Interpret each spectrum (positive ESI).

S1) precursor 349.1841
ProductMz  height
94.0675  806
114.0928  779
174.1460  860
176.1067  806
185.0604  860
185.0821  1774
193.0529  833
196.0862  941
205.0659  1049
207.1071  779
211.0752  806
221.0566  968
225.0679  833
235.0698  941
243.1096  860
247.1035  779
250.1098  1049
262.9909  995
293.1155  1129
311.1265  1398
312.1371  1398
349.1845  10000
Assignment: Tentative composition C14H30NaO8+. Another ion of the same compound would help confirm this. tR 2.3 min.

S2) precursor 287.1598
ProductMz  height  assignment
99.0819  1276  C6H11O+
102.0565  1482  C4H8NO2+
109.0633  1440  C7H9O+
113.0612  1193  C6H9O2+
123.0767  1317  C3H11N2O3+
130.0500  4197  C5H8NO3+
133.1035  1193
141.0842  1317
147.0763  2346  C5H11N2O3+
151.0739  1646  C9H11O2+
151.1107  1317  C10H15O+
158.1168  2715  C8H16NO2+
205.0715  1193
209.1440  1357
223.0537  1193
224.1322  1893
247.0877  1317
252.1205  3291  C13H18NO4+
266.0677  1440
269.1513  3579  C13H21N2O4+
283.9117  1193
287.1622  10000  C13H23N2O5+ (precursor)
Assignment: Tentative composition C13H23N2O5+. Likely class: Carboxylic acids and derivatives. tR 2.3 min.

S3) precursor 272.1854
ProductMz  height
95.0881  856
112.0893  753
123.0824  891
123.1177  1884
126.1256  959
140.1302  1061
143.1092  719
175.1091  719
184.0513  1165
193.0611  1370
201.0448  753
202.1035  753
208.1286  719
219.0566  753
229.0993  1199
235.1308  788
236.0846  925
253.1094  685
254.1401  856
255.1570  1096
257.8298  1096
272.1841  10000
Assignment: Mass differences fit NH3 to 255.1570, C6H10O4 to 126.1256. Low-mass fragments fit 123.1177 C9H15+, 123.0824 C8H11O+. tR 2.3 min.

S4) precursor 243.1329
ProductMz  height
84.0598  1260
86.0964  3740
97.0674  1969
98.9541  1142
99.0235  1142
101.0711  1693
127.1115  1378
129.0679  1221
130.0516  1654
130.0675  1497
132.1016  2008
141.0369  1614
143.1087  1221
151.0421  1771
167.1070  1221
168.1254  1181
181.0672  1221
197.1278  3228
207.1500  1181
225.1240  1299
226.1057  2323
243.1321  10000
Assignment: Tentative composition C11H19N2O4+. tR 2.3 min.

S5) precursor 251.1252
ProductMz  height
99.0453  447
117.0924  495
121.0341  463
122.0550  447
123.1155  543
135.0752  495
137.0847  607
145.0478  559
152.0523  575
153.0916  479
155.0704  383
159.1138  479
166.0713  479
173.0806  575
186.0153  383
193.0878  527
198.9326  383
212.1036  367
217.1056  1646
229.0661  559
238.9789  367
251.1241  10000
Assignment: Tentative composition C12H20NaO4+. A better scan would help confirm this. tR 2.3 min.

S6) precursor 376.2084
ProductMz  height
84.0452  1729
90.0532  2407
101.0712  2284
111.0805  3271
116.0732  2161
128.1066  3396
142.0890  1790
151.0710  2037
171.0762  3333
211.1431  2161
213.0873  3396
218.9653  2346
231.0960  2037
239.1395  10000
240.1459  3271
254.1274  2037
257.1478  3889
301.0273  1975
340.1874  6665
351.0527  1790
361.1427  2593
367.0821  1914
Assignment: Mass differences fit 2 H2O to 340.1874. Low-mass fragments fit 101.0712 C4H9N2O+, 90.0532 C3H8NO2+, 84.0452 C4H6NO+. tR 2.3 min.

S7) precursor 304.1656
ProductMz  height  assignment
130.0652  9170  C9H8N+
132.0819  2020  C9H10N+
144.0795  3679  C10H10N+
151.0348  1658
158.0643  1814
159.0892  8188
160.0779  3005
163.0770  1814  C10H11O2+
170.0605  3367  C11H8NO+
175.0856  2124  C10H11N2O+
188.0707  3367  C11H10NO2+
188.0961  1917
189.0708  1658  C15H9+
196.0694  1761
201.1181  1658
205.0372  2798
217.0392  1865
286.1194  1865
287.1115  2642
287.1352  7515
288.1372  2849
304.1646  10000  C16H22N3O3+ (precursor)
Assignment: [M+H]+ of C16H21N3O3; a weak lead is Val-trp, CC(C)C(N)C(=O)NC(Cc1c[nH]c2ccccc12)C(=O)O or something close to it. Likely class: Carboxylic acids and derivatives. tR 2.3 min.
Ranked candidates for C16H21N3O3 [M+H]+: 0.15 tryptophylvaline, CC(C)C(NC(=O)C(N)Cc1c[nH]c2ccccc12)C(=O)O; 0.06 2-(2-aminopentanoylamino)-3-(1H-indol-3-yl)propanoic acid, CCCC(N)C(=O)NC(Cc1c[nH]c2ccccc12)C(=O)O; 0.06 Val-trp, CC(C)C(N)C(=O)NC(Cc1c[nH]c2ccccc12)C(=O)O; 0.03 CCCC(NC(=O)C(N)Cc1c[nH]c2ccccc12)C(=O)O (in silico); 0.70 not listed

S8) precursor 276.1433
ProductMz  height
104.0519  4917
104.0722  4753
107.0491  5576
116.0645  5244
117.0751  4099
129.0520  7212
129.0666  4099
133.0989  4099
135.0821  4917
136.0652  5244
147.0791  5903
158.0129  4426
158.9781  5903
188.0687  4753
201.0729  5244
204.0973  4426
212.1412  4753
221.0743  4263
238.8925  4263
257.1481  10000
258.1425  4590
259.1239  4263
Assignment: Ion formula C12H22NO6+; adduct and structure open. A better scan would help confirm this. Some main peaks are unassigned, so the spectrum may be mixed. tR 2.4 min.

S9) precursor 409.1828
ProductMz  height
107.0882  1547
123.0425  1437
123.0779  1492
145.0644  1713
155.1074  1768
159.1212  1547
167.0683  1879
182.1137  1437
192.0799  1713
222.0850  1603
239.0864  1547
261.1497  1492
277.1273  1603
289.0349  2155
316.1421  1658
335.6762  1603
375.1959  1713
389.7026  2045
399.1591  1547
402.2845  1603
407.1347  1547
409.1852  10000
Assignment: Tentative composition C19H30NaO8+. Another ion of the same compound would help confirm this. tR 2.4 min.

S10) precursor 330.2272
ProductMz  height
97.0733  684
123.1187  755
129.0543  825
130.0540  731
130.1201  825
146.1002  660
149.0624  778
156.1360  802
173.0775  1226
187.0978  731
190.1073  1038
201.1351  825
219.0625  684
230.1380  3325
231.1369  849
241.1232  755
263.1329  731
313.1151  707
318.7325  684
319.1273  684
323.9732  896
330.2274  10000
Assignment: Tentative composition C17H32NO5+. A better scan would help confirm this. tR 2.4 min.

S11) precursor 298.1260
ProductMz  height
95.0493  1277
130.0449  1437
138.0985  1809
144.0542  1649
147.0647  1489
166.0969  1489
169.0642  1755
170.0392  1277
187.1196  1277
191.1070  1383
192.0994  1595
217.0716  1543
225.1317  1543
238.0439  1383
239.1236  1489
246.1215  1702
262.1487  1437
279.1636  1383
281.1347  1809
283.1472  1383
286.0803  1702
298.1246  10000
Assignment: Ion formula C12H21NNaO6+; adduct and structure open. Another ion of the same compound would help confirm this. tR 2.3 min.

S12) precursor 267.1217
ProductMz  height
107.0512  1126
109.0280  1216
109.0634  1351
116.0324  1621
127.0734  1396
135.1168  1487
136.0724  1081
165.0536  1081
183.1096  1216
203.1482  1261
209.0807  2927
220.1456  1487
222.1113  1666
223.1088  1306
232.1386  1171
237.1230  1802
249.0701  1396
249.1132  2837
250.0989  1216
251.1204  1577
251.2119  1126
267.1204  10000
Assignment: Mass differences fit H2O to 249.1132. Low-mass fragments fit 116.0324 C4H6NO3+. tR 2.4 min.

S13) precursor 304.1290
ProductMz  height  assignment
86.0950  1360  C5H12N+
121.1041  1272
129.0995  1578
130.0663  10000  C9H8N+
131.0697  2150
147.0379  1492
147.0768  1316  C5H11N2O3+
148.0709  1622  C4H10N3O3+
158.0804  1798  C7H12NO3+
159.0898  2939
160.0697  1404
175.0839  2764
182.0734  1360
188.0686  1360
213.1034  1272  C13H13N2O+
215.0662  1316
243.0715  1228
285.2150  1272
286.1144  2456
287.1071  2632
288.0876  1578
304.1274  9077  C15H18N3O4+ (precursor)
Assignment: Tentative composition C15H18N3O4+. tR 2.4 min.
Ranked candidates for C15H17N3O4 [M+H]+: 0.29 indol-3-ylacetylglutamine, NC(=O)CCC(NC(=O)Cc1c[nH]c2ccccc12)C(=O)O; 0.04 CC(=O)NC(Cc1c[nH]c2ccccc12)C(=O)NCC(=O)O; 0.03 NC(=O)CCC(NC(=O)Cc1cc2ccccc2[nH]1)C(=O)O; 0.64 not listed

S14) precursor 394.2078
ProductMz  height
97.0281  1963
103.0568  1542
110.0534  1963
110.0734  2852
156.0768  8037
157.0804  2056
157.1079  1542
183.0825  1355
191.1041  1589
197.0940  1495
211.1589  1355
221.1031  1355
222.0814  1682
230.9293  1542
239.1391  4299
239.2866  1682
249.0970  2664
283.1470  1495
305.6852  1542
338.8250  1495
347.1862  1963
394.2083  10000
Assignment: Not annotated. tR 2.4 min.

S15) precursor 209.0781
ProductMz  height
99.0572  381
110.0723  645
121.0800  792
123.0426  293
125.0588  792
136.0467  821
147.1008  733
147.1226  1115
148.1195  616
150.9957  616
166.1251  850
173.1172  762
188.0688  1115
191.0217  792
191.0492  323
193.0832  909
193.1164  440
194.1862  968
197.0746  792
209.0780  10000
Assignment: Tentative composition C9H14NaO4+. A better scan would help confirm this. tR 2.4 min.

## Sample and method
Sample origin: Homo sapiens
Acquired on: maXis
Clinical group: healthy
Time: Week 8
Material: skin swab, armpit
Method: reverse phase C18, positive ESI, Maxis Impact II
Project: Lululemon clothes study
